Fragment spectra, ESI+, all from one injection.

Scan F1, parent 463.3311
239.081 10 C14H11N2O2+
251.081 23 C15H11N2O2+
350.199 62 C22H26N2O2+•
351.207 68 C22H27N2O2+
445.321 3 C30H41N2O+
463.332 100 precursor
[M+H]+ of C30H42N2O2; a weak lead is 1,4-bis(octylamino)anthracene-9,10-dione, CCCCCCCCNc1ccc(NCCCCCCCC)c2c1C(=O)c1ccccc1C2=O or something close to it. Class: Anthracenes. RT 52.5 min.
Candidates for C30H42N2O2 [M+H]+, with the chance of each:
  0.26 1,4-bis(octylamino)anthracene-9,10-dione, CCCCCCCCNc1ccc(NCCCCCCCC)c2c1C(=O)c1ccccc1C2=O
  0.26 1,4-bis(2-ethylhexylamino)anthracene-9,10-dione, CCCCC(CC)CNc1ccc(NCC(CC)CCCC)c2c1C(=O)c1ccccc1C2=O
  0.48 something else

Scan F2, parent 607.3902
439.204 12 C26H32O4P+
495.266 100 C30H40O4P+
551.329 46 C34H48O4P+
607.392 7 precursor
C38H56O4P+; most likely C38H55O4P as [M+H]+. No structure assigned. RT 52.5 min.
Candidates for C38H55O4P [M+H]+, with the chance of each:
  0.17 CC(C)(C)c1ccc(OP(=O)(Oc2ccc(C(C)(C)C)cc2C(C)(C)C)Oc2ccc(C(C)(C)C)cc2C(C)(C)C)cc1 (in silico)
  0.03 (2-tert-butylphenyl) bis(2,4-ditert-butylphenyl) phosphate, CC(C)(C)c1ccc(OP(=O)(Oc2ccccc2C(C)(C)C)Oc2ccc(C(C)(C)C)cc2C(C)(C)C)c(C(C)(C)C)c1
  0.80 something else

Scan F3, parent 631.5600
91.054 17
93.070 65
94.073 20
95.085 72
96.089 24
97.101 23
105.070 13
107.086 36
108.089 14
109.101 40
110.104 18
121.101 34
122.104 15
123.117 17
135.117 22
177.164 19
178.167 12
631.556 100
Low-mass fragments fit 135.117 C10H15+, 123.117 C9H15+, 121.101 C9H13+, 109.101 C8H13+, 107.086 C8H11+, 105.070 C8H9+, 97.101 C7H13+, 95.085 C7H11+, 93.070 C7H9+, 91.054 C7H7+. Commonly read as 91.054 (benzyl or tropylium), though other structures fit. RT 52.9 min.

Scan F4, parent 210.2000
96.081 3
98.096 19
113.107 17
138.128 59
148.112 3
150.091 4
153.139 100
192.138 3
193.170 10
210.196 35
Unassigned. RT 52.9 min.

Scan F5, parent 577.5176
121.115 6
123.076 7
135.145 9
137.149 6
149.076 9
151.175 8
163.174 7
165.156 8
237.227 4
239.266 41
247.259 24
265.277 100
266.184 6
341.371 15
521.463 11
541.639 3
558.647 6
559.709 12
The ion is C37H69O4+. A better scan would help confirm this. Much of the strong signal is not assigned to this ion. RT 53.0 min.

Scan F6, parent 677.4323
147.080 13 C10H11O+
184.073 7
203.143 10 C14H19O+
303.078 10 C16H16O4P+
359.141 33
415.203 73 C24H32O4P+
435.172 18 C26H28O4P+
439.203 7 C26H32O4P+
453.182 15 C26H30O5P+
471.266 8 C28H40O4P+
491.235 71 C30H36O4P+
495.265 27 C30H40O4P+
509.245 34 C30H38O5P+
547.297 100 C34H44O4P+
565.307 72 C34H46O5P+
603.360 52 C38H52O4P+
621.370 21 C38H54O5P+
659.421 22 C42H60O4P+
Tentative composition C42H62O5P+. RT 53.1 min.

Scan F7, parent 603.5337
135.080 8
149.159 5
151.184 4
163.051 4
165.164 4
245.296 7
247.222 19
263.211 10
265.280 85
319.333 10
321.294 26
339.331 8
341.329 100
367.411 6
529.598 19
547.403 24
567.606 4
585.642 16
Tentative composition C39H71O4+. Much of the strong signal is not assigned to this ion. RT 53.2 min.

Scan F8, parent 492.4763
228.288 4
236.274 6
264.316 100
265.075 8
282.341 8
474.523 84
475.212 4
The ion is C32H62NO2+. A better scan would help confirm this. Much of the strong signal is not assigned to this ion. RT 53.3 min.

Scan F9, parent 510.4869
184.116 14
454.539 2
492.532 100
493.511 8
The ion is C32H64NO3+. A better scan would help confirm this. Much of the strong signal is not assigned to this ion. RT 53.3 min.

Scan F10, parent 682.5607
252.269 12 C17H34N+
256.264 3
264.269 100 C18H34N+
282.279 12 C18H36NO+
502.499 2
504.514 5 C34H66NO+
520.509 3
Tentatively the lipid HexCer 34:1;O2 (C40H77NO8, [M+H-H2O]+). RT 53.3 min.

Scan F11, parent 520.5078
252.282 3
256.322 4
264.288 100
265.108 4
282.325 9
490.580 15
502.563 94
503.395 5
The ion is C34H66NO2+. A better scan would help confirm this. Much of the strong signal is not assigned to this ion. RT 53.4 min.

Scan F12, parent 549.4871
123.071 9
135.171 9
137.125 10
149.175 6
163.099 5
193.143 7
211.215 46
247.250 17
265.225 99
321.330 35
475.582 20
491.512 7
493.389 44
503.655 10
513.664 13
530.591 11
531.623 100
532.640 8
The ion is C35H65O4+. A better scan would help confirm this. Much of the strong signal is not assigned to this ion. RT 53.5 min.

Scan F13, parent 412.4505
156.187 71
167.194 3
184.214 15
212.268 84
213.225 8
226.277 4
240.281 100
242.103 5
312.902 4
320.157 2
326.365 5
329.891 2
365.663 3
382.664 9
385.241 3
Tentative composition C27H58NO+. RT 53.6 min.

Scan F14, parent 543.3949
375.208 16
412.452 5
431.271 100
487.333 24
Mass differences fit C4H8 to 487.333. Candidate ion formulas, none certain: C36H51N2O2+ (91% of fragment height). RT 53.7 min.

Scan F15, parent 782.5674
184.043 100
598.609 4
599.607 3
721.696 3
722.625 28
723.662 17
Tentative composition C44H81NO8P+. A better scan would help confirm this. RT 53.7 min.

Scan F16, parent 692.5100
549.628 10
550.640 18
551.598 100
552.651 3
Tentative composition C40H70NO8+. A better scan would help confirm this. Much of the strong signal is not assigned to this ion. RT 53.8 min.

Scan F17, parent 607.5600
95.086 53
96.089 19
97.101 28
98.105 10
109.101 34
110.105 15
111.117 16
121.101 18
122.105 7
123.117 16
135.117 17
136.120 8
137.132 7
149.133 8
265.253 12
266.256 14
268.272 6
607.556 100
Low-mass fragments fit 149.133 C11H17+, 137.132 C10H17+, 135.117 C10H15+, 123.117 C9H15+, 121.101 C9H13+, 111.117 C8H15+, 109.101 C8H13+, 97.101 C7H13+, 95.086 C7H11+. RT 53.8 min.

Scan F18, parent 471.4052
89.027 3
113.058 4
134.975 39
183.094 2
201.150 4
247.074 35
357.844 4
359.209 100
Tentative composition C28H55O5+. A better scan would help confirm this. Much of the strong signal is not assigned to this ion. RT 54.1 min.

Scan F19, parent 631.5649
93.070 13 C7H9+
95.086 89 C7H11+
97.101 29 C7H13+
107.086 12 C8H11+
109.101 60 C8H13+
111.117 13 C8H15+
121.101 22 C9H13+
123.117 28 C9H15+
133.101 7 C10H13+
135.117 15 C10H15+
137.132 11 C10H17+
149.132 9 C11H17+
151.148 7 C11H19+
165.164 6 C12H21+
175.148 6 C13H19+
267.268 9 C18H35O+
291.268 16 C20H35O+
631.566 100 precursor
Tentative composition C41H75O4+. RT 54.3 min.

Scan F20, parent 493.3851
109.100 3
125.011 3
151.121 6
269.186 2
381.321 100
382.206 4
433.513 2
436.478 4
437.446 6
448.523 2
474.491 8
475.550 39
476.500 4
The ion is C28H54NaO5+. A better scan would help confirm this. RT 54.3 min.

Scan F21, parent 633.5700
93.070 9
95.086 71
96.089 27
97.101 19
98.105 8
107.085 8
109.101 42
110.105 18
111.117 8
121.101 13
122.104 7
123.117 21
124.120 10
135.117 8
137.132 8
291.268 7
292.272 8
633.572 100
Low-mass fragments fit 137.132 C10H17+, 135.117 C10H15+, 123.117 C9H15+, 121.101 C9H13+, 111.117 C8H15+, 109.101 C8H13+, 107.085 C8H11+, 97.101 C7H13+, 95.086 C7H11+, 93.070 C7H9+. RT 54.4 min.

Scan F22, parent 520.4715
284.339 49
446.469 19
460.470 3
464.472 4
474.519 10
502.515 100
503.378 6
The ion is C33H62NO3+. A better scan would help confirm this. Much of the strong signal is not assigned to this ion. RT 54.4 min.

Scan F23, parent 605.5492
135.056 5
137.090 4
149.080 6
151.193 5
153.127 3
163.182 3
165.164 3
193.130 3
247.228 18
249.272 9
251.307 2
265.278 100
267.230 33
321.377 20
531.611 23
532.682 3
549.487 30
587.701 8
Tentative composition C39H73O4+. A better scan would help confirm this. RT 54.5 min.

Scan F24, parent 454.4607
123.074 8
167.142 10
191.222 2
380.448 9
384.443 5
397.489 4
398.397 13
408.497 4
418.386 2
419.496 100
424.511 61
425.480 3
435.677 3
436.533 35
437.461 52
The ion is C29H60NO2+. A better scan would help confirm this. Much of the strong signal is not assigned to this ion. RT 54.6 min.

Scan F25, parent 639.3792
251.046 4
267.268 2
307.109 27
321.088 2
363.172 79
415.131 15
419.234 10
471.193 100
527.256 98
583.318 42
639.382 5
Mass differences fit C4H8 to 583.318. Candidate ion formulas, none certain: C38H56O6P+ (100% of fragment height). RT 54.7 min.

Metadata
Organism or sample type: Homo sapiens
Mass spectrometer: LTQ Orbitrap Velos
Material: primary human airway epithelial cells
Treatment: mock infection
Time: 0 h
Method: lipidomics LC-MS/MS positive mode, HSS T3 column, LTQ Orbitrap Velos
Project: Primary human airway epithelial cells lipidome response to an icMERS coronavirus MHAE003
